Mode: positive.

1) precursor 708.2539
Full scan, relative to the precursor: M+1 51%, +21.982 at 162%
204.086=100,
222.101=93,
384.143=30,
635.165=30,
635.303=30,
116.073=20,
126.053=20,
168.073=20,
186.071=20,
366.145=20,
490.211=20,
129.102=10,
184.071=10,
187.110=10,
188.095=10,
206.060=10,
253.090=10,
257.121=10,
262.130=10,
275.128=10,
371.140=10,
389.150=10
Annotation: Ion formula probably C26H46NO21+. RT = 462 s

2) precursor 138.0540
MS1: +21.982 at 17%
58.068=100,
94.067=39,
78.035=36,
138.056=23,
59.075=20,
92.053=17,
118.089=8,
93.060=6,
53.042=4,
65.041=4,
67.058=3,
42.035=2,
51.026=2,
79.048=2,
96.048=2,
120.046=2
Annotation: Ion formula C7H8NO2+; adduct and structure open. Some main peaks are unassigned, so the spectrum may be mixed. RT = 462 s

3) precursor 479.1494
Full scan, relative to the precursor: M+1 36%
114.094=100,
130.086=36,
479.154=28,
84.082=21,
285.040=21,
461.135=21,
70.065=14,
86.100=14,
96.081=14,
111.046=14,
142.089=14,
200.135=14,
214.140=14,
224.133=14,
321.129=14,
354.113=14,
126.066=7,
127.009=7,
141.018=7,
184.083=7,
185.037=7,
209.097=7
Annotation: Small ions: 114.094 C6H12NO+, 111.046 C6H7O2+, 84.082 C5H10N+, 70.065 C4H8N+. No formula scored well. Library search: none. RT = 463 s

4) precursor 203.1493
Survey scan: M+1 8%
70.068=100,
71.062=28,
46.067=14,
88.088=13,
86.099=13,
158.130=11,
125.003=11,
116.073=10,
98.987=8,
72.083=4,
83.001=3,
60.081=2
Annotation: Ion formula C8H19N4O2+; adduct and structure open. Some main peaks are unassigned, so the spectrum may be mixed. RT = 463 s

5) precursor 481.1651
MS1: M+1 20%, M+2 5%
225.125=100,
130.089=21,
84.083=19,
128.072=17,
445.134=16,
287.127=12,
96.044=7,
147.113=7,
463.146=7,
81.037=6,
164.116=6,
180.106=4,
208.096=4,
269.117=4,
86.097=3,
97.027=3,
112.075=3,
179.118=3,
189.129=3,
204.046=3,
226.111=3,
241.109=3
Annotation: Small ions: 147.113 C6H15N2O2+, 130.089 C6H12NO2+, 84.083 C5H10N+. No formula scored well. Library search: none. RT = 463 s

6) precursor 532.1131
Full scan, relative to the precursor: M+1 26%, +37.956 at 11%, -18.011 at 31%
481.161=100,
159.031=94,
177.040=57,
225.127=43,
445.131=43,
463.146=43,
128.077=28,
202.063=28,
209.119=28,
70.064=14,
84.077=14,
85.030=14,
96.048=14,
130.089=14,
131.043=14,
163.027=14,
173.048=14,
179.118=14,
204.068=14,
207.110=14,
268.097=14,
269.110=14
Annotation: Small ions: 130.089 C6H12NO2+, 85.030 C4H5O2+, 70.064 C4H8N+. No formula scored well. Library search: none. RT = 463 s

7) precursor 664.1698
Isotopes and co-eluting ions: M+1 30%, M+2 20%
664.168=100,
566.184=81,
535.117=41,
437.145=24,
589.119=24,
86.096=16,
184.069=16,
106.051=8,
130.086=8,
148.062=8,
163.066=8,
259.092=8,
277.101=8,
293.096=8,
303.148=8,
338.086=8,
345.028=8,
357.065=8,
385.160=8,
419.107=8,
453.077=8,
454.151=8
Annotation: Small ions: 106.051 C3H8NO3+, 86.096 C5H12N+. No formula scored well. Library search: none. RT = 463 s

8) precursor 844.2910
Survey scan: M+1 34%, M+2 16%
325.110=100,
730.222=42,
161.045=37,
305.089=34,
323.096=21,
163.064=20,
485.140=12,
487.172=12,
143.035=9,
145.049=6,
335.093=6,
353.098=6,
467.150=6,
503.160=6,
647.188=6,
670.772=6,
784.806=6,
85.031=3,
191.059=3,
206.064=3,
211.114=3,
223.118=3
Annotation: Ion formula probably C30H54NO26+. RT = 464 s.
Peaks:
  647.188 = C20H39O23+
  503.160 = C18H31O16+
  487.172 = C18H31O15+
  485.140 = C14H29O18+
  335.093 = C20H15O5+
  325.110 = C19H17O5+
  305.089 = C12H17O9+
  161.045 = C6H9O5+
  145.049 = C6H9O4+
  143.035 = C6H7O4+

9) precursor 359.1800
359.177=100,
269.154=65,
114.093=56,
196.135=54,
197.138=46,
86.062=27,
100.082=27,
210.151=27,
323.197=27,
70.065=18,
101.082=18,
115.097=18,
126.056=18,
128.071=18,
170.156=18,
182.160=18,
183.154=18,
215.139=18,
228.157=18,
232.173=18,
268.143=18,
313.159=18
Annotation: Small ions: 114.093 C6H12NO+, 101.082 C3H9N4+, 86.062 C4H8NO+, 70.065 C4H8N+. No formula scored well. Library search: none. RT = 464 s

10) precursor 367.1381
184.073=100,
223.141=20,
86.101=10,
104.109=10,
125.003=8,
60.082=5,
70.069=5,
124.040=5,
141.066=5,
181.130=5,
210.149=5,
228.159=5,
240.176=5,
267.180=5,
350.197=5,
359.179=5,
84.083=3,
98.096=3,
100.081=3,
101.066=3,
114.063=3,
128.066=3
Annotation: The ion at 184.073 would be the monomer if this is a proton-bound dimer. Small ions: 104.109 C5H14NO+, 60.082 C3H10N+. No formula scored well. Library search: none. RT = 464 s

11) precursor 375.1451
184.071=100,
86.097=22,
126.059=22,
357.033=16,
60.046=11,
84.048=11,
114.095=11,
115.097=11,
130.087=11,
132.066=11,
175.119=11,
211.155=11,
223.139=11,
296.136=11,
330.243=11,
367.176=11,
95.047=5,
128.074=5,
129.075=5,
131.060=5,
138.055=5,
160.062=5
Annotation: Small ions: 132.066 C5H10NO3+, 86.097 C5H12N+, 60.046 C2H6NO+. No formula scored well. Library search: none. RT = 464 s

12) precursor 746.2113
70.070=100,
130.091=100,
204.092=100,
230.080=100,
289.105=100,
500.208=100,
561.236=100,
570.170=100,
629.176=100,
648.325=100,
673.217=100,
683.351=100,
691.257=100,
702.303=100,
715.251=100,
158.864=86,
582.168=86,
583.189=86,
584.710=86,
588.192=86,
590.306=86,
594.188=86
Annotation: Ion formula probably C26H45KNO21+. Another ion of the same compound would help confirm this. The spectrum may be mixed. RT = 464 s

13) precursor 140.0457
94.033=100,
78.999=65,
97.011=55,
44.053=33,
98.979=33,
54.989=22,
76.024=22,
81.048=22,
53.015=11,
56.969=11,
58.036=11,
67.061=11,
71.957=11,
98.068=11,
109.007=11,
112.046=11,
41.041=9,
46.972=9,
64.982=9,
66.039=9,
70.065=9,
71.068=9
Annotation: Small ions: 53.015 C2HN2+. No formula scored well. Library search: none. RT = 466 s

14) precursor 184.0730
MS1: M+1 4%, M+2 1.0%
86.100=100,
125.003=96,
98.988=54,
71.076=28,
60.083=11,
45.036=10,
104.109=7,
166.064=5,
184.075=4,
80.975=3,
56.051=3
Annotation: Ion formula C5H15NO4P+; adduct and structure open. A better scan would help confirm this. Some main peaks are unassigned, so the spectrum may be mixed. RT = 466 s

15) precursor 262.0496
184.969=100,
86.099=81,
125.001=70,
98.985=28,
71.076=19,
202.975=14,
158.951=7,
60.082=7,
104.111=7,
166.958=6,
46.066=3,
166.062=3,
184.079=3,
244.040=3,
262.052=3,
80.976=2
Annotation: Small ions: 86.099 C5H12N+, 60.082 C3H10N+. Candidate ion formulas, none certain: C11H13NNaO3S+ (73% of fragment height); C8H17KNO4S+ (73% of fragment height); C6H17NO6PS+ (77% of fragment height). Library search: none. RT = 466 s

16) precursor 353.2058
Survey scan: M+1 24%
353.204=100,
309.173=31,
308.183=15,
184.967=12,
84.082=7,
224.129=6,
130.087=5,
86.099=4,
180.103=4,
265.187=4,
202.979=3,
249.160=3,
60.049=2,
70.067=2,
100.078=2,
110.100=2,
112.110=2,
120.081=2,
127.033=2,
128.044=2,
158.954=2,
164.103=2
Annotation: Small ions: 86.099 C5H12N+, 84.082 C5H10N+, 70.067 C4H8N+. No formula scored well. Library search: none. RT = 466 s

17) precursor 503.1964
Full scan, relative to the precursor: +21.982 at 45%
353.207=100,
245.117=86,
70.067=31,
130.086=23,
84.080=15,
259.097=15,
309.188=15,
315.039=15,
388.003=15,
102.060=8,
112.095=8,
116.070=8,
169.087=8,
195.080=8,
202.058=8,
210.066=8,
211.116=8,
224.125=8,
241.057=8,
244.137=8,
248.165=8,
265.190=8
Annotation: Small ions: 84.080 C5H10N+, 70.067 C4H8N+. No formula scored well. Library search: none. RT = 466 s

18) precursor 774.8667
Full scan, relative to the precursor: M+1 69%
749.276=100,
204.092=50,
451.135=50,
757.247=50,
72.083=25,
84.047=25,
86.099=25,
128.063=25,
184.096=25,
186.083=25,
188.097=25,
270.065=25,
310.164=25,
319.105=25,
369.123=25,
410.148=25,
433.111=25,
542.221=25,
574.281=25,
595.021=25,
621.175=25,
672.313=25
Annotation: Small ions: 86.099 C5H12N+, 72.083 C4H10N+. No formula scored well. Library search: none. RT = 466 s

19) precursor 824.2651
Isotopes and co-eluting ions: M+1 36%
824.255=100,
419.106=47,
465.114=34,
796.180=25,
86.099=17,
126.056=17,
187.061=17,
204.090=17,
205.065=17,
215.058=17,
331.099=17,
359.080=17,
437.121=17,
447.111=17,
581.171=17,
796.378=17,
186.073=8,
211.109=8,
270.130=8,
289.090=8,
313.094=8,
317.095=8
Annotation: Small ions: 86.099 C5H12N+. No formula scored well. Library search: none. RT = 467 s

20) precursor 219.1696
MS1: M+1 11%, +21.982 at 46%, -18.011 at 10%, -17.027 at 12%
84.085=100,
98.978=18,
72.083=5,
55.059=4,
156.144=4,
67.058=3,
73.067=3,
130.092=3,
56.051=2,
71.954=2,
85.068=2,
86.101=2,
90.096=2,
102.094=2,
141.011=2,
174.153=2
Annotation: Ion formula probably C10H23N2O3+. The call may need more than this one scan. Some main peaks are unassigned, so the spectrum may be mixed. RT = 467 s

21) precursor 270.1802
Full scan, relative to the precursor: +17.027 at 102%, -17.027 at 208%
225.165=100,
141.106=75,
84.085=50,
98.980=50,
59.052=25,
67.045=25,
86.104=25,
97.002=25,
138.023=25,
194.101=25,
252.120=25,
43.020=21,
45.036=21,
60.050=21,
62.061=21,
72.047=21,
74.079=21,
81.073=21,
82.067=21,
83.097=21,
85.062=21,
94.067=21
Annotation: Small ions: 62.061 C2H8NO+. No formula scored well. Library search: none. RT = 467 s

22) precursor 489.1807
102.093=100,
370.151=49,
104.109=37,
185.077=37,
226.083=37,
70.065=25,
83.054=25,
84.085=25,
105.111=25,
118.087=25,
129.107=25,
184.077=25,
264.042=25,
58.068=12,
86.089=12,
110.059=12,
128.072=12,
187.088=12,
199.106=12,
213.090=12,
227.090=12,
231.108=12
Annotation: Small ions: 118.087 C5H12NO2+, 104.109 C5H14NO+, 70.065 C4H8N+. No formula scored well. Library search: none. RT = 467 s

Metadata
Source: Haliotis discus hannai
Instrument: ABI Sciex 5600 TripleTOF
Study design: Juvenile Pacific abalone were acclimated at 10 °C or 30 °C for 62 days, then exposed to acute 31 °C heat stress. Hepatopancreas metabolomes were compared before and after heat exposure to study metabolic adaptation to heat.
Acclimation: 30 °C for 62 days
Treatment: 31 °C acute heat for 3 hours
Method: positive ion mode, HILIC
Material: hepatopancreas
Sample: chromatography: HILIC; Acquity UPLC BEH Amide (100 x 2.1mm, 1.7µm)
Dataset: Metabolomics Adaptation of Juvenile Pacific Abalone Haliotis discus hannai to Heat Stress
